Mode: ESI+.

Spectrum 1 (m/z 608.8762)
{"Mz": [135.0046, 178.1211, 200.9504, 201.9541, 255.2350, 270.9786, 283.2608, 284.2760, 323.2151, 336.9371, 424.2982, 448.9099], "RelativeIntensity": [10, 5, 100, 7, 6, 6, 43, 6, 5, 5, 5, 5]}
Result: Reads as inorganic or metal-containing ion. A better scan would help confirm this. Retention time: 8.6 min.

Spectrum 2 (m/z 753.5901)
{"Mz": [146.9811, 158.9546, 184.0715, 185.0798, 216.9232, 218.9158, 226.9487, 232.9080, 308.3026, 530.5335, 570.4152, 570.5113, 571.4583, 571.5225, 572.5334, 688.6245, 694.5150, 695.3879, 695.4839, 695.5237, 696.5159, 753.5944], "RelativeIntensity": [42, 6, 100, 4, 16, 7, 14, 4, 5, 6, 6, 58, 12, 26, 7, 4, 46, 4, 15, 13, 9, 22], "ion": ["", "", "", "", "", "", "", "", "", "C36H68NO+", "", "", "", "", "", "", "C38H74NNaO6P+ (loss of C3H9N)", "", "", "", "", "C41H83N2NaO6P+ precursor"]}
Result: Ion formula probably C41H83N2NaO6P+. Class: Sphingolipids. A better scan would help confirm this. Retention time: 8.8 min.

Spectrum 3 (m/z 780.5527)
{"Mz": [146.9813, 147.9880, 158.9645, 174.9568, 184.0706, 200.9546, 216.9256, 226.9533, 239.2340, 263.2460, 270.9731, 311.8988, 575.5081, 576.4639, 576.4995, 597.4877, 598.4915, 599.4982, 721.4838, 722.4288, 722.4796, 780.5565], "RelativeIntensity": [100, 5, 4, 4, 96, 12, 11, 14, 7, 5, 5, 4, 22, 5, 10, 49, 23, 10, 22, 5, 10, 26], "ion": ["C2H5NaO4P+", "", "", "", "", "C4H3NaO6P+", "", "", "", "", "", "", "C37H67O4+", "", "", "", "", "", "C39H71NaO8P+ (loss of C3H9N)", "", "", "C42H80NNaO8P+ precursor"]}
Result: Composition C42H80NNaO8P+; not identified further. Class: Glycerophospholipids. A better scan would help confirm this. Retention time: 9.0 min.

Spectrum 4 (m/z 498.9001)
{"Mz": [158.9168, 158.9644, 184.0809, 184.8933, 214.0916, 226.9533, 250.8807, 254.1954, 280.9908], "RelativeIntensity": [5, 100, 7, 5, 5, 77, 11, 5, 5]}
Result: Reads as inorganic or metal-containing ion. A better scan would help confirm this. Retention time: 9.1 min.

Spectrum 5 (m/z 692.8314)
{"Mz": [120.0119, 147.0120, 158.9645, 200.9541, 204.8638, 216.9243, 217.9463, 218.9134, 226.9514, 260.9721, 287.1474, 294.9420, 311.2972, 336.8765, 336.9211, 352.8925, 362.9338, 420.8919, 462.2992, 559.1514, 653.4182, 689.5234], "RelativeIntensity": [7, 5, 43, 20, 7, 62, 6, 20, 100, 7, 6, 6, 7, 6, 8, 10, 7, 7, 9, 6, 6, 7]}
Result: Reads as inorganic or metal-containing ion. Retention time: 9.3 min.

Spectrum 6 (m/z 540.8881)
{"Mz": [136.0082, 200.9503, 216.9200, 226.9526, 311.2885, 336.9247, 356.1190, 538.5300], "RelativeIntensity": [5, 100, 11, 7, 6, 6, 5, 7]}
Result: Reads as inorganic or metal-containing ion. Retention time: 9.3 min.

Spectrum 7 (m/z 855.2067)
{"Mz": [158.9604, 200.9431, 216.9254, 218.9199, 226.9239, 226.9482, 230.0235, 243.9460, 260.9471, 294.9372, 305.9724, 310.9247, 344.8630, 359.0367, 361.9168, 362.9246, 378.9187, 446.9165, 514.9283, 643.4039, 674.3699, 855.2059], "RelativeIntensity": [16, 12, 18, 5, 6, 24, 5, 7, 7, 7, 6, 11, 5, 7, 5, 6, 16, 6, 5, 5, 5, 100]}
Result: Ion formula probably C42H40NaO18+. A better scan would help confirm this. Retention time: 9.3 min.

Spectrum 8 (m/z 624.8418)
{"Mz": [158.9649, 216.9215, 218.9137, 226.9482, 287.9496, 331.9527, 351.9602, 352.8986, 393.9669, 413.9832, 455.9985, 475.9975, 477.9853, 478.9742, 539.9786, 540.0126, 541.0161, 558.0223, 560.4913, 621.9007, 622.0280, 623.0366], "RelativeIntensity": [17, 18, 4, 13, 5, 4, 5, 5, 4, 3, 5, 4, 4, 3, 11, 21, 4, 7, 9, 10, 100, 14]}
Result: Reads as inorganic or metal-containing ion. A better scan would help confirm this. Retention time: 9.4 min.

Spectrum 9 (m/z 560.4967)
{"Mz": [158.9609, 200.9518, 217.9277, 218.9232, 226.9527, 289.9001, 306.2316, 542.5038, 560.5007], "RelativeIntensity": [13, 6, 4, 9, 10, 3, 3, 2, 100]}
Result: Reads as inorganic or metal-containing ion. Retention time: 9.4 min.

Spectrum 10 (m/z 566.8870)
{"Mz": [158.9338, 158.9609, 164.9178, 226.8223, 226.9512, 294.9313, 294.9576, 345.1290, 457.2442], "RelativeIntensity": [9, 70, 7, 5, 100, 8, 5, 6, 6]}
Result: Likely salt cluster ion: C8O8F12Na5+. Retention time: 9.4 min.

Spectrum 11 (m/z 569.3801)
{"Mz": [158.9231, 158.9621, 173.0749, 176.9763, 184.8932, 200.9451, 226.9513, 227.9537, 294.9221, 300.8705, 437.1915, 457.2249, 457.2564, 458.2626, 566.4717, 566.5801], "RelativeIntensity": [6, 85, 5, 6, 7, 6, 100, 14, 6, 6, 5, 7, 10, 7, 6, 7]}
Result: Composition C33H54NaO6+; not identified further. Another ion of the same compound would help confirm this. Much of the strong signal is not assigned to this ion. Retention time: 9.4 min.

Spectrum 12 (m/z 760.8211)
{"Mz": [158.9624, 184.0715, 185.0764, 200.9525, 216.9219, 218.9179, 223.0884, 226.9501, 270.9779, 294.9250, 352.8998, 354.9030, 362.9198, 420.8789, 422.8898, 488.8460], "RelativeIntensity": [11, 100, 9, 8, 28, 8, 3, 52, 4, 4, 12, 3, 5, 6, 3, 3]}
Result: Likely salt cluster ion: C10H10O20ClNa12+. A better scan would help confirm this. Retention time: 9.5 min.

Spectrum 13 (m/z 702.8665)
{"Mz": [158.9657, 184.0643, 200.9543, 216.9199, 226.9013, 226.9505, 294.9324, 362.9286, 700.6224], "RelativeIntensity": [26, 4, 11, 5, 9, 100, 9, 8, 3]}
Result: Likely salt cluster ion: C10O10F15Na6+. Retention time: 9.5 min.

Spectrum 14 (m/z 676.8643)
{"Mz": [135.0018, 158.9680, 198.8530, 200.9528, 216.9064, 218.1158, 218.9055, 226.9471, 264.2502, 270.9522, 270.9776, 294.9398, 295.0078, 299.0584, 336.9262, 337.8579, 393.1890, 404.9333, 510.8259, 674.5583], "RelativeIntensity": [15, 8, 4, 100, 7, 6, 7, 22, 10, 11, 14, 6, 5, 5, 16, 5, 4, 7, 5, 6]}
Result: Reads as inorganic or metal-containing ion. Retention time: 9.5 min.

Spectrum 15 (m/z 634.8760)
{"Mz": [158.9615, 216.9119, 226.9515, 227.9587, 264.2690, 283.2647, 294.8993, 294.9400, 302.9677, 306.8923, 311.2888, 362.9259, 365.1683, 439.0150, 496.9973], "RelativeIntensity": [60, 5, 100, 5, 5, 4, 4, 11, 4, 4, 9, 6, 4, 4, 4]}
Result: Reads as inorganic or metal-containing ion. Retention time: 9.6 min.

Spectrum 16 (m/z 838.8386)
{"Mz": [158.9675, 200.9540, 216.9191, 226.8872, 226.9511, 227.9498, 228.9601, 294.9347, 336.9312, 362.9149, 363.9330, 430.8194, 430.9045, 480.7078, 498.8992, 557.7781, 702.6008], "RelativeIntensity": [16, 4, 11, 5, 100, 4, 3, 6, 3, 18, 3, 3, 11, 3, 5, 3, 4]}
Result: Likely salt cluster ion: C12H12O24Na13+. A better scan would help confirm this. Retention time: 9.6 min.

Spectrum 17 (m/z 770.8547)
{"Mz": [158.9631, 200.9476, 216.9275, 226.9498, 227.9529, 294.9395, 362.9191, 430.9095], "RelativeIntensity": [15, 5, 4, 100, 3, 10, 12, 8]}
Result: Likely salt cluster ion: C11H7O18F6Na10+. A better scan would help confirm this. Retention time: 9.7 min.

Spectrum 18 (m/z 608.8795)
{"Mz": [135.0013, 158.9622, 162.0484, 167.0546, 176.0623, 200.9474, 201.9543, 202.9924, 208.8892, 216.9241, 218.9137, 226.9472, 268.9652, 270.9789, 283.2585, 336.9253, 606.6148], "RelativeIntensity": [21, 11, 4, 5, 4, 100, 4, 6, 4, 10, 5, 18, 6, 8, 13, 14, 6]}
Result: Reads as inorganic or metal-containing ion. Retention time: 9.7 min.

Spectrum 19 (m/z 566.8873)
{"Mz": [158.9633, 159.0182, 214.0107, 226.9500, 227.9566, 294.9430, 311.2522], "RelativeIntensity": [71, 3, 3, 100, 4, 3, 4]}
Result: Reads as inorganic or metal-containing ion. Retention time: 9.8 min.

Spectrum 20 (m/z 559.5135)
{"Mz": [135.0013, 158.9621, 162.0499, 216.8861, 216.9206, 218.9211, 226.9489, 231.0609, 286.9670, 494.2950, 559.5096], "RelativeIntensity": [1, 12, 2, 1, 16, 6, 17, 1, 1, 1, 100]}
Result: Reads as inorganic or metal-containing ion. Retention time: 9.8 min.

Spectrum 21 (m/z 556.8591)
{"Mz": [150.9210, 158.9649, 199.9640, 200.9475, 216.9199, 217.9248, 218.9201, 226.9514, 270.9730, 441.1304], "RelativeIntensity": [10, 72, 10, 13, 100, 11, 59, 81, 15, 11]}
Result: Reads as inorganic or metal-containing ion. Retention time: 9.9 min.

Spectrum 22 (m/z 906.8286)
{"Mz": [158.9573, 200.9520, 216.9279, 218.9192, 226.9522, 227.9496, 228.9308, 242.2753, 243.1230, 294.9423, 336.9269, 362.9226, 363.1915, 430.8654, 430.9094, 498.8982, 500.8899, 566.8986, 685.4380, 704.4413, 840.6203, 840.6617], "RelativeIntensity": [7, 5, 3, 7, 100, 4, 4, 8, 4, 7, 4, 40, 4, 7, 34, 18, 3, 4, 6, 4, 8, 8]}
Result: Likely salt cluster ion: C13H13O26Na14+. A better scan would help confirm this. Retention time: 9.9 min.

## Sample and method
Source given for the study: animalia
Mass spectrometer: maXis
Preparation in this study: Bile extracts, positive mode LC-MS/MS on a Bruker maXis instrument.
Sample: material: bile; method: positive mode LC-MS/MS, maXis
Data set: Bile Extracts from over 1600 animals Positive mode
